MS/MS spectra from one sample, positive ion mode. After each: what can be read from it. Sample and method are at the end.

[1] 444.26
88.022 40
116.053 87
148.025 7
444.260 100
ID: Unassigned. It comes off at 8.0 min.

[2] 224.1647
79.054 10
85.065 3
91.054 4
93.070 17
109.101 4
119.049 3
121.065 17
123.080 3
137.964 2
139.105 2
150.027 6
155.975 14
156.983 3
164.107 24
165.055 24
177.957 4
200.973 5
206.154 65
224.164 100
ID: By mass alone: 164.107 C10H14NO+, 121.065 C8H9O+, 109.101 C8H13+, 93.070 C7H9+, 91.054 C7H7+, 79.054 C6H7+. It comes off at 8.1 min.

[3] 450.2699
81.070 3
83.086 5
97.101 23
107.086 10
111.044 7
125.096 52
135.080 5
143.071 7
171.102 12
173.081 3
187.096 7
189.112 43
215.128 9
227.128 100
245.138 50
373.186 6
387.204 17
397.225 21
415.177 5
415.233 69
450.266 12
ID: By mass alone: 171.102 C9H15O3+, 143.071 C7H11O3+, 135.080 C9H11O+, 125.096 C8H13O+, 111.044 C6H7O2+, 107.086 C8H11+, 97.101 C7H13+, 83.086 C6H11+. It comes off at 8.1 min.

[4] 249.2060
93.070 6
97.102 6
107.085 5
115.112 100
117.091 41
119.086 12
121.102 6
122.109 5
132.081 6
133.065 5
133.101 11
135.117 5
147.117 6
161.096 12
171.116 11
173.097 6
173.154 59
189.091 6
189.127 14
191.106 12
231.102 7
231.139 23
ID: By mass alone: 173.154 C10H21O2+, 132.081 C9H10N+, 117.091 C6H13O2+, 115.112 C7H15O+. It comes off at 8.1 min.

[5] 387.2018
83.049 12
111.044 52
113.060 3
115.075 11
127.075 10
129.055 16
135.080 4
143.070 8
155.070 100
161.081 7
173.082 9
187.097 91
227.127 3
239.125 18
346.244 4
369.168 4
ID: By mass alone: 161.081 C7H13O4+, 155.070 C8H11O3+, 143.070 C7H11O3+, 129.055 C6H9O3+, 127.075 C7H11O2+, 115.075 C6H11O2+, 111.044 C6H7O2+, 83.049 C5H7O+. It comes off at 8.1 min.

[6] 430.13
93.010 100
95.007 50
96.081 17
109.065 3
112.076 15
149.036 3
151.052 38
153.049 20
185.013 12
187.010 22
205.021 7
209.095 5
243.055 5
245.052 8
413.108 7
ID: By mass alone: 112.076 C6H10NO+, 96.081 C6H10N+. It comes off at 8.1 min.

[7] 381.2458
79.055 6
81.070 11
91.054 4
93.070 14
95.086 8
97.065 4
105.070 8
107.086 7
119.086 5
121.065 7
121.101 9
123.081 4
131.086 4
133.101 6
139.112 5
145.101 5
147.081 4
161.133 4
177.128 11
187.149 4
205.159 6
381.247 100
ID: By mass alone: 161.133 C12H17+, 145.101 C11H13+, 139.112 C9H15O+, 133.101 C10H13+, 131.086 C10H11+, 123.081 C8H11O+, 121.101 C9H13+, 121.065 C8H9O+, 119.086 C9H11+, 107.086 C8H11+, 105.070 C8H9+, 97.065 C6H9O+, 95.086 C7H11+, 93.070 C7H9+, 91.054 C7H7+, 81.070 C6H9+, 79.055 C6H7+. Often a marker: 91.054 (benzyl or tropylium); isomers are possible. It comes off at 8.2 min.

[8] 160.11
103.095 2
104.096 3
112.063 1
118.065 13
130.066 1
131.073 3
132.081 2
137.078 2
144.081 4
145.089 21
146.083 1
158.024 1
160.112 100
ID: By mass alone: 132.081 C9H10N+. It comes off at 8.2 min.

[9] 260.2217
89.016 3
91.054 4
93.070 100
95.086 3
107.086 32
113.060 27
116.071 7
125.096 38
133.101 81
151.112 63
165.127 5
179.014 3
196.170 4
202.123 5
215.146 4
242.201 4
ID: By mass alone: 116.071 C5H10NO2+. It comes off at 8.2 min.

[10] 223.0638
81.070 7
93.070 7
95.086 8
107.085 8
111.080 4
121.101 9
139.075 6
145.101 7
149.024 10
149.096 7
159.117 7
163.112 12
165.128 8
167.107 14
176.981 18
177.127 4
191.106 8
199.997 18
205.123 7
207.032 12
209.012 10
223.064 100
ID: By mass alone: 111.080 C7H11O+, 107.085 C8H11+, 95.086 C7H11+, 93.070 C7H9+, 81.070 C6H9+. It comes off at 8.2 min.

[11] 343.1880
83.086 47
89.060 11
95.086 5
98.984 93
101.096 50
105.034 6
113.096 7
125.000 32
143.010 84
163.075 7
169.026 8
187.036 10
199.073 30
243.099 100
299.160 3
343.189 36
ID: By mass alone: 101.096 C6H13O+, 89.060 C4H9O2+, 83.086 C6H11+. It comes off at 8.2 min.

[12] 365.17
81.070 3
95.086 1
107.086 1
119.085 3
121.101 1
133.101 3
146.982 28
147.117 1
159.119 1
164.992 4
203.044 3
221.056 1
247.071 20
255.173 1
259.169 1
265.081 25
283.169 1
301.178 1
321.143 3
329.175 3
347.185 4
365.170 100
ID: By mass alone: 147.117 C11H15+, 133.101 C10H13+, 119.085 C9H11+, 95.086 C7H11+, 81.070 C6H9+. It comes off at 8.2 min.

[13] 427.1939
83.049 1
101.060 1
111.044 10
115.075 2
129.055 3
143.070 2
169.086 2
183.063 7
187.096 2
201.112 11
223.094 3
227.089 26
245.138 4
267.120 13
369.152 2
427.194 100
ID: By mass alone: 143.070 C7H11O3+, 129.055 C6H9O3+, 115.075 C6H11O2+, 111.044 C6H7O2+. It comes off at 8.3 min.

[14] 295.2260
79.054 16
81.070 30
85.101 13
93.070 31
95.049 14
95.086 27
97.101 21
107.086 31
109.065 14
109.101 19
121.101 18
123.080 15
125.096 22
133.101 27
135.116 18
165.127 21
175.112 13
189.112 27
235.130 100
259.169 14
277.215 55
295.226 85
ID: By mass alone: 165.127 C11H17O+, 135.116 C10H15+, 133.101 C10H13+, 123.080 C8H11O+, 121.101 C9H13+, 109.101 C8H13+, 109.065 C7H9O+, 107.086 C8H11+, 97.101 C7H13+, 95.086 C7H11+, 95.049 C6H7O+, 93.070 C7H9+, 85.101 C6H13+, 81.070 C6H9+, 79.054 C6H7+. It comes off at 8.3 min.

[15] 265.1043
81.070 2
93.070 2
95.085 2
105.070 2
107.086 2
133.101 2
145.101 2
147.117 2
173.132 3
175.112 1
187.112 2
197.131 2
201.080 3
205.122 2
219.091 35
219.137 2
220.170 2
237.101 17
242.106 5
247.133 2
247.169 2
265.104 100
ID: By mass alone: 133.101 C10H13+, 107.086 C8H11+, 105.070 C8H9+. It comes off at 8.3 min.

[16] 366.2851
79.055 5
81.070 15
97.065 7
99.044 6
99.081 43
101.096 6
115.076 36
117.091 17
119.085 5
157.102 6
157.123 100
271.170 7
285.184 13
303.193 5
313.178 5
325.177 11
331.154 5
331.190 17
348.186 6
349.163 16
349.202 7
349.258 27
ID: By mass alone: 157.123 C9H17O2+, 119.085 C9H11+, 117.091 C6H13O2+, 115.076 C6H11O2+, 101.096 C6H13O+, 99.081 C6H11O+, 99.044 C5H7O2+, 97.065 C6H9O+, 81.070 C6H9+. It comes off at 8.3 min.

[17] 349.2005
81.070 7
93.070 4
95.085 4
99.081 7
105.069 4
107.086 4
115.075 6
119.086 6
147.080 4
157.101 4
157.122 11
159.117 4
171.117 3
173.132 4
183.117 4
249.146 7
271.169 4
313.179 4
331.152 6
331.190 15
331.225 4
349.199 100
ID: By mass alone: 171.117 C13H15+, 159.117 C12H15+, 157.122 C9H17O2+, 157.101 C12H13+, 119.086 C9H11+, 115.075 C6H11O2+, 107.086 C8H11+, 105.069 C8H9+, 99.081 C6H11O+, 95.085 C7H11+, 93.070 C7H9+, 81.070 C6H9+. It comes off at 8.3 min.

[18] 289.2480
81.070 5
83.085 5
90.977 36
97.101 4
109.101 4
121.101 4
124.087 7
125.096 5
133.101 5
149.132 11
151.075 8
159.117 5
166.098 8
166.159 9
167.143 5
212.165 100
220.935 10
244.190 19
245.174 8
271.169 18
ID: By mass alone: 81.070 C6H9+. It comes off at 8.4 min.

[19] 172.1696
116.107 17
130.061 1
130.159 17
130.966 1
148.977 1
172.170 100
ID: By mass alone: 130.159 C8H20N+, 116.107 C6H14NO+. It comes off at 8.4 min.

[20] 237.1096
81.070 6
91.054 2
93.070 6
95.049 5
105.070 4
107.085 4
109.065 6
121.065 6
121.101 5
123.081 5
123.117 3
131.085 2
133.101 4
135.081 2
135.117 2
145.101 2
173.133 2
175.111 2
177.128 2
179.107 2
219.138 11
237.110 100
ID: By mass alone: 135.117 C10H15+, 123.117 C9H15+, 123.081 C8H11O+, 121.101 C9H13+, 109.065 C7H9O+, 107.085 C8H11+, 95.049 C6H7O+, 93.070 C7H9+, 81.070 C6H9+. It comes off at 8.4 min.

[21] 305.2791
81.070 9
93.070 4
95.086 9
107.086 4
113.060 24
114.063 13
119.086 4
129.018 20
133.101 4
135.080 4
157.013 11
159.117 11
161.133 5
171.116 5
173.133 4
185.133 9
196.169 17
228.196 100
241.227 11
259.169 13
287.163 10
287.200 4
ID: By mass alone: 95.086 C7H11+, 81.070 C6H9+. It comes off at 8.6 min.

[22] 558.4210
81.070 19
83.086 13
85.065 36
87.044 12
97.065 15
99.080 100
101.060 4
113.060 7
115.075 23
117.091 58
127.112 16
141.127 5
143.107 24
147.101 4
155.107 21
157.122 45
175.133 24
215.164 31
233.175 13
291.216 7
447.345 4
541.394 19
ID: By mass alone: 157.122 C9H17O2+, 155.107 C9H15O2+, 143.107 C8H15O2+, 127.112 C8H15O+, 117.091 C6H13O2+, 115.075 C6H11O2+, 113.060 C6H9O2+, 99.080 C6H11O+, 97.065 C6H9O+, 87.044 C4H7O2+, 85.065 C5H9O+, 83.086 C6H11+, 81.070 C6H9+. It comes off at 8.7 min.

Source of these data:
Source given for the study: environmental samples
Instrument: Q Exactive
Setting: coral reef
Material: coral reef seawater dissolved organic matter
Extract: PPL solid phase extraction
Study: Coral Reef DOM - HRAMP
